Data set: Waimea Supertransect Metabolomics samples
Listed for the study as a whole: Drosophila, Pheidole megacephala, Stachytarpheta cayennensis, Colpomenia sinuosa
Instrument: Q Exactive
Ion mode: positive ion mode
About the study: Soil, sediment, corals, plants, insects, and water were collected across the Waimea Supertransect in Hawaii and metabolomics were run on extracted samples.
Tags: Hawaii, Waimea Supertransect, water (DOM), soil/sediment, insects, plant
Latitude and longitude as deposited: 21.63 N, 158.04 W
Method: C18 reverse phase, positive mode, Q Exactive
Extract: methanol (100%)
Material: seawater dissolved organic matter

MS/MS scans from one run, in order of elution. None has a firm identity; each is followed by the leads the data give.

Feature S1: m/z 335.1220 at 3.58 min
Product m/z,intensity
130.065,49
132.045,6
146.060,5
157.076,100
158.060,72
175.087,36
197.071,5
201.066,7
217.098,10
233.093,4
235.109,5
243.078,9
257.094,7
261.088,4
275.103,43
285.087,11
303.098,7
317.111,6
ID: Likely calcium adduct ion: CaC8H24N4O6Na+.

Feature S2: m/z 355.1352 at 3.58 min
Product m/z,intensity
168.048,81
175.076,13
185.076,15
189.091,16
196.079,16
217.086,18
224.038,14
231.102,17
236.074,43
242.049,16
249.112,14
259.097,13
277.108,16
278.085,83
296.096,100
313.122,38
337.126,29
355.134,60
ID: Neutral losses: H2O to 337.126. No formula scored well. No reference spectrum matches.

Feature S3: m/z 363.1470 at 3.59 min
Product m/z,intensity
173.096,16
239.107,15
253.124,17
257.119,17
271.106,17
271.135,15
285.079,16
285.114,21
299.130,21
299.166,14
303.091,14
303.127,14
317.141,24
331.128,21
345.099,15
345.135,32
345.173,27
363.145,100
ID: Likely calcium adduct ion: CaC15H30NO4Cl+.

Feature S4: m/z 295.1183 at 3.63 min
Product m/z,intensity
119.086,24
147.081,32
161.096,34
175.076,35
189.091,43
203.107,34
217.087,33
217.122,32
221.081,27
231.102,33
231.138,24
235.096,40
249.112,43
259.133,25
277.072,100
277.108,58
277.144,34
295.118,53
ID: C15H19O6+; most likely C15H18O6 as [M+H]+. No structure assigned.
Assigned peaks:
119.086 C9H11+
147.081 C10H11O+
161.096 C11H13O+
175.076 C11H11O2+
189.091 C12H13O2+
203.107 C13H15O2+
217.087 C13H13O3+
217.122 C14H17O2+
221.081 C12H13O4+
231.102 C14H15O3+
235.096 C13H15O4+
249.112 C14H17O4+
277.108 C15H17O5+
295.118 precursor

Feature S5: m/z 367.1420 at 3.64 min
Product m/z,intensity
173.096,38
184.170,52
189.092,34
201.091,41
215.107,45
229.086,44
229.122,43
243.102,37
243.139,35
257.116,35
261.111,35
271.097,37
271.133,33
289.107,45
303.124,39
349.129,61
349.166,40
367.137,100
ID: C18H23O8+; most likely C18H22O8 as [M+H]+. No structure assigned.
Assigned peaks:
173.096 C12H13O+
189.092 C12H13O2+
201.091 C13H13O2+
215.107 C14H15O2+
229.086 C14H13O3+
229.122 C15H17O2+
243.102 C15H15O3+
243.139 C16H19O2+
261.111 C15H17O4+
271.097 C16H15O4+
271.133 C17H19O3+
289.107 C16H17O5+
303.124 C17H19O5+
349.129 C18H21O7+
367.137 precursor

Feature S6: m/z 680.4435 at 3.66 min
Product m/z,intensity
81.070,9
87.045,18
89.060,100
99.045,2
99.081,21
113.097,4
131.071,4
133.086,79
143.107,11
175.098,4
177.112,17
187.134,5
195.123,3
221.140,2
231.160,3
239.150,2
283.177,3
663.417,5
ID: Tentatively OCCOCCOCCOCCOCCOCCOCCCCOCCOCCOCCOCCOCCOCCOCCO or a related isomer (C30H62O15, [M+NH4]+). Likely class: Organooxygen compounds.
Assigned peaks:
81.070 C6H9+
87.045 C4H7O2+
89.060 C4H9O2+
99.081 C6H11O+
113.097 C7H13O+
131.071 C6H11O3+
133.086 C6H13O3+
143.107 C8H15O2+
177.112 C8H17O4+
187.134 C10H19O3+
663.417 C30H63O15+
Structure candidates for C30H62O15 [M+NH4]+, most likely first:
CCOCCOCCOCCOCCOCCOCCOCCOCCOCCOCCOCCOCCOCCOCCO (0.30)
OCCOCCOCCOCCOCCOCCOCCCCOCCOCCOCCOCCOCCOCCOCCO (0.17)
none of these (0.53)

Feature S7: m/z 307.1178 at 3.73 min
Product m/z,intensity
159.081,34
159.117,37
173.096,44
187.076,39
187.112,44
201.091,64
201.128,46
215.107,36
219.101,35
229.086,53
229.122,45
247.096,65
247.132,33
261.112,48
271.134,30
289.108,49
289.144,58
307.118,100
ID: Best ion formula, uncertain: C16H19O6+. May be an in-source fragment.
Assigned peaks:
159.081 C11H11O+
159.117 C12H15+
173.096 C12H13O+
187.076 C12H11O2+
187.112 C13H15O+
201.091 C13H13O2+
201.128 C14H17O+
215.107 C14H15O2+
219.101 C13H15O3+
229.086 C14H13O3+
229.122 C15H17O2+
247.096 C14H15O4+
261.112 C15H17O4+
289.108 C16H17O5+
307.118 precursor

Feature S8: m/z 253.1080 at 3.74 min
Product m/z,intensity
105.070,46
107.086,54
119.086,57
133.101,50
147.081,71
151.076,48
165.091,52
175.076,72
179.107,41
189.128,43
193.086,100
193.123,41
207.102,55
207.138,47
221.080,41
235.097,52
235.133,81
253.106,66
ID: Neutral losses: H2O to 235.097. Small ions: 133.101 C10H13+, 119.086 C9H11+, 107.086 C8H11+, 105.070 C8H9+. No formula scored well. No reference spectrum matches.

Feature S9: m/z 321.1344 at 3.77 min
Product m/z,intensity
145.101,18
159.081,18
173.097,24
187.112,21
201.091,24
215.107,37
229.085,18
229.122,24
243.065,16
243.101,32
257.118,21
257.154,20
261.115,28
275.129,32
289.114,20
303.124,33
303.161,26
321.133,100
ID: C17H21O6+; most likely C17H20O6 as [M+H]+. No structure assigned.
Assigned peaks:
145.101 C11H13+
159.081 C11H11O+
173.097 C12H13O+
187.112 C13H15O+
201.091 C13H13O2+
215.107 C14H15O2+
229.085 C14H13O3+
229.122 C15H17O2+
243.065 C14H11O4+
243.101 C15H15O3+
257.118 C16H17O3+
275.129 C16H19O4+
303.124 C17H19O5+
321.133 precursor

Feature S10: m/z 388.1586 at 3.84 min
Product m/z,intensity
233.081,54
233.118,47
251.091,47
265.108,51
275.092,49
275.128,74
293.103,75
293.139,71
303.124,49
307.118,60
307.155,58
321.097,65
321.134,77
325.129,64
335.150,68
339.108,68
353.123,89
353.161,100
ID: C17H26NO9+; most likely C17H22O9 as [M+NH4]+. No structure assigned. Likely class: Prenol lipids.
Assigned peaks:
233.118 C14H17O3+
251.091 C13H15O5+
265.108 C14H17O5+
275.092 C15H15O5+
275.128 C16H19O4+
293.103 C15H17O6+
293.139 C16H21O5+
307.118 C16H19O6+
321.097 C16H17O7+
325.129 C16H21O7+
339.108 C16H19O8+
353.123 C17H21O8+

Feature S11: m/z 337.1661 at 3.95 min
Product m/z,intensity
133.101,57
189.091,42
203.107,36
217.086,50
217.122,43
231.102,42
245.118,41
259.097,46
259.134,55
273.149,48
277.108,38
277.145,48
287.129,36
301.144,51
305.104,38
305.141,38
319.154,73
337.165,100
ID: Best ion formula, uncertain: C18H25O6+.
Assigned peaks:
133.101 C10H13+
189.091 C12H13O2+
203.107 C13H15O2+
217.086 C13H13O3+
217.122 C14H17O2+
231.102 C14H15O3+
245.118 C15H17O3+
259.097 C15H15O4+
259.134 C16H19O3+
273.149 C17H21O3+
277.108 C15H17O5+
277.145 C16H21O4+
287.129 C17H19O4+
301.144 C18H21O4+
305.141 C17H21O5+
319.154 C18H23O5+
337.165 precursor

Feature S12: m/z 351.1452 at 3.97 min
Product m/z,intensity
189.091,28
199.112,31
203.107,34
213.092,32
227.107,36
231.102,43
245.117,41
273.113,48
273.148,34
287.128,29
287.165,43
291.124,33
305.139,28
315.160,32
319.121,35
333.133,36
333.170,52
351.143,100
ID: C18H23O7+; most likely C18H22O7 as [M+H]+. No structure assigned. A better scan would help confirm this.
Assigned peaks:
189.091 C12H13O2+
199.112 C14H15O+
203.107 C13H15O2+
213.092 C14H13O2+
227.107 C15H15O2+
231.102 C14H15O3+
245.117 C15H17O3+
273.113 C16H17O4+
273.148 C17H21O3+
287.128 C17H19O4+
291.124 C16H19O5+
305.139 C17H21O5+
319.121 C17H19O6+
333.133 C18H21O6+
351.143 precursor

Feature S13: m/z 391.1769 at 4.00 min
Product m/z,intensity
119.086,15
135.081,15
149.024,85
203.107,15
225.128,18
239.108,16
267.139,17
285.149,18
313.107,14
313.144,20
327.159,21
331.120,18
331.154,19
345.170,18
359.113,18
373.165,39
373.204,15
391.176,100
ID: C21H27O7+; most likely C21H26O7 as [M+H]+. No structure assigned.
Assigned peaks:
119.086 C9H11+
135.081 C9H11O+
149.024 C8H5O3+
203.107 C13H15O2+
225.128 C16H17O+
239.108 C16H15O2+
267.139 C18H19O2+
285.149 C18H21O3+
313.107 C18H17O5+
313.144 C19H21O4+
327.159 C20H23O4+
331.120 C18H19O6+
331.154 C19H23O5+
345.170 C20H25O5+
373.165 C21H25O6+
391.176 precursor
Structure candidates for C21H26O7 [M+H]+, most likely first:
Salvinorin B, COC(=O)C1CC(O)C(=O)C2C1(C)CCC1C(=O)OC(c3ccoc3)CC12C (0.32)
none of these (0.68)

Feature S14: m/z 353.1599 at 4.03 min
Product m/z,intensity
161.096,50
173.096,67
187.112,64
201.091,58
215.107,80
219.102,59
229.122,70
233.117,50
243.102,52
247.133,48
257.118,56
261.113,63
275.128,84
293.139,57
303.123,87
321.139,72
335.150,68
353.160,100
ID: C18H25O7+; most likely C18H24O7 as [M+H]+. No structure assigned.
Assigned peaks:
161.096 C11H13O+
173.096 C12H13O+
187.112 C13H15O+
201.091 C13H13O2+
215.107 C14H15O2+
219.102 C13H15O3+
229.122 C15H17O2+
233.117 C14H17O3+
243.102 C15H15O3+
247.133 C15H19O3+
257.118 C16H17O3+
261.113 C15H17O4+
275.128 C16H19O4+
293.139 C16H21O5+
303.123 C17H19O5+
335.150 C18H23O6+
353.160 precursor

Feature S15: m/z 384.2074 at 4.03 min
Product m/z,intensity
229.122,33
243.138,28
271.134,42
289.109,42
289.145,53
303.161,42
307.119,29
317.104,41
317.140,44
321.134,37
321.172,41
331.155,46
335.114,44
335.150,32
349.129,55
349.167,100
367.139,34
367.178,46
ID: Likely calcium adduct ion: CaC13H36N4O4S+.

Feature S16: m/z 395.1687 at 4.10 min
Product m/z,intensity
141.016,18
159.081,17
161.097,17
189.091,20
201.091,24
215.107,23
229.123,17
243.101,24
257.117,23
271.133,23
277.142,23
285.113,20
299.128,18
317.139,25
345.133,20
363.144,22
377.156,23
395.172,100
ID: Best ion formula, uncertain: C20H27O8+. A better scan would help confirm this.
Assigned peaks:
159.081 C11H11O+
161.097 C11H13O+
189.091 C12H13O2+
201.091 C13H13O2+
215.107 C14H15O2+
229.123 C15H17O2+
243.101 C15H15O3+
257.117 C16H17O3+
271.133 C17H19O3+
285.113 C17H17O4+
299.128 C18H19O4+
317.139 C18H21O5+
345.133 C19H21O6+
363.144 C19H23O7+
395.172 precursor

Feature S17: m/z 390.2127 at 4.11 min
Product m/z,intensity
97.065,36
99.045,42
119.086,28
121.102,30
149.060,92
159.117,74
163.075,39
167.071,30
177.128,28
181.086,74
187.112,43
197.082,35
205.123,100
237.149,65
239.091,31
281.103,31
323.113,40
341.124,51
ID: Small ions: 159.117 C12H15+, 121.102 C9H13+, 119.086 C9H11+. No formula scored well. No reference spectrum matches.

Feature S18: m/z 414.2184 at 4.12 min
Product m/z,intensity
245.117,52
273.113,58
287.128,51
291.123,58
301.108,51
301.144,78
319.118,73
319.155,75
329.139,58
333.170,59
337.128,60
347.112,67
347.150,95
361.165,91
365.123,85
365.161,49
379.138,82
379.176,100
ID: Likely calcium adduct ion: CaC16H39N2O5Cl+.

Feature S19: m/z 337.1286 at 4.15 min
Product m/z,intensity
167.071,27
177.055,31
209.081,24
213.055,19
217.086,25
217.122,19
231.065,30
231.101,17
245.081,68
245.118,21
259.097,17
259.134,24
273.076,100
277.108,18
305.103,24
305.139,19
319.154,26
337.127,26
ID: C17H21O7+; most likely C17H20O7 as [M+H]+. No structure assigned.
Assigned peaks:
167.071 C9H11O3+
177.055 C10H9O3+
209.081 C11H13O4+
217.086 C13H13O3+
217.122 C14H17O2+
231.065 C13H11O4+
231.101 C14H15O3+
245.081 C14H13O4+
245.118 C15H17O3+
259.097 C15H15O4+
259.134 C16H19O3+
273.076 C15H13O5+
277.108 C15H17O5+
305.103 C16H17O6+
337.127 precursor

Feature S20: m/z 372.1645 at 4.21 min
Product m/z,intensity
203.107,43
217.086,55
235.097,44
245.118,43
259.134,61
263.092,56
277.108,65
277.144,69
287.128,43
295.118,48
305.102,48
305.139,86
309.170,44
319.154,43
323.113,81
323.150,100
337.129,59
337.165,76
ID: C17H26NO8+; most likely C17H22O8 as [M+NH4]+. No structure assigned.
Assigned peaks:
203.107 C13H15O2+
235.097 C13H15O4+
245.118 C15H17O3+
259.134 C16H19O3+
263.092 C14H15O5+
277.108 C15H17O5+
277.144 C16H21O4+
295.118 C15H19O6+
305.102 C16H17O6+
323.113 C16H19O7+
337.129 C17H21O7+

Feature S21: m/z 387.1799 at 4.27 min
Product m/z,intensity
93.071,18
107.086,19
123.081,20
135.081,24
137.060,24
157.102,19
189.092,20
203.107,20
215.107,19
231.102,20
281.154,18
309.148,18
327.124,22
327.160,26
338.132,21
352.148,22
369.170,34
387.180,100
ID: C22H27O6+; most likely C22H26O6 as [M+H]+. No structure assigned.
Assigned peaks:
93.071 C7H9+
107.086 C8H11+
123.081 C8H11O+
135.081 C9H11O+
137.060 C8H9O2+
157.102 C12H13+
189.092 C12H13O2+
203.107 C13H15O2+
215.107 C14H15O2+
231.102 C14H15O3+
281.154 C19H21O2+
327.124 C19H19O5+
327.160 C20H23O4+
369.170 C22H25O5+
387.180 precursor

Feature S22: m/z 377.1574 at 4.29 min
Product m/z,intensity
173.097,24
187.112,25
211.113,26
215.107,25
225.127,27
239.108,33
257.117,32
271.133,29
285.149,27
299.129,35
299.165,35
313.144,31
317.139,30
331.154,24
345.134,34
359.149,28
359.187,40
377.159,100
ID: Ion formula C20H25O7+; adduct and structure open.
Assigned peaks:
173.097 C12H13O+
187.112 C13H15O+
211.113 C15H15O+
215.107 C14H15O2+
225.127 C16H17O+
239.108 C16H15O2+
257.117 C16H17O3+
271.133 C17H19O3+
285.149 C18H21O3+
299.129 C18H19O4+
299.165 C19H23O3+
313.144 C19H21O4+
317.139 C18H21O5+
331.154 C19H23O5+
345.134 C19H21O6+
359.149 C20H23O6+
377.159 precursor

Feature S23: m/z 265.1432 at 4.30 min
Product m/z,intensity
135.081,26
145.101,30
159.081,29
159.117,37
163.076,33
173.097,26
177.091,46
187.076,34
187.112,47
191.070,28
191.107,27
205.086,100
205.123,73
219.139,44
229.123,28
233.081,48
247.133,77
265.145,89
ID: Ion formula C15H21O4+; adduct and structure open. A better scan would help confirm this.
Assigned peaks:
135.081 C9H11O+
145.101 C11H13+
159.081 C11H11O+
159.117 C12H15+
163.076 C10H11O2+
173.097 C12H13O+
177.091 C11H13O2+
187.076 C12H11O2+
187.112 C13H15O+
191.070 C11H11O3+
191.107 C12H15O2+
205.086 C12H13O3+
205.123 C13H17O2+
219.139 C14H19O2+
229.123 C15H17O2+
247.133 C15H19O3+
265.145 precursor

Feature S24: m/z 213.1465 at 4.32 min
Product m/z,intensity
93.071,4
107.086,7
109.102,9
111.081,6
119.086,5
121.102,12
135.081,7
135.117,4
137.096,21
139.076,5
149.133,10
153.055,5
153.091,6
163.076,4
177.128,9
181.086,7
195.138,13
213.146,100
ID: No formula scored well. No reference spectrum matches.

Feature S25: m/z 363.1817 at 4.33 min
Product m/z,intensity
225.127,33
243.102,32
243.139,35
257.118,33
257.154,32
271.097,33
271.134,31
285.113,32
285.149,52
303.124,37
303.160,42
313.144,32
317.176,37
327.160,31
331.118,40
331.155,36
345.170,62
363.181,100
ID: C20H27O6+; most likely C20H26O6 as [M+H]+. No structure assigned.
Assigned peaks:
225.127 C16H17O+
243.102 C15H15O3+
243.139 C16H19O2+
257.118 C16H17O3+
257.154 C17H21O2+
271.134 C17H19O3+
285.113 C17H17O4+
285.149 C18H21O3+
303.124 C17H19O5+
303.160 C18H23O4+
313.144 C19H21O4+
317.176 C19H25O4+
327.160 C20H23O4+
331.155 C19H23O5+
345.170 C20H25O5+
363.181 precursor
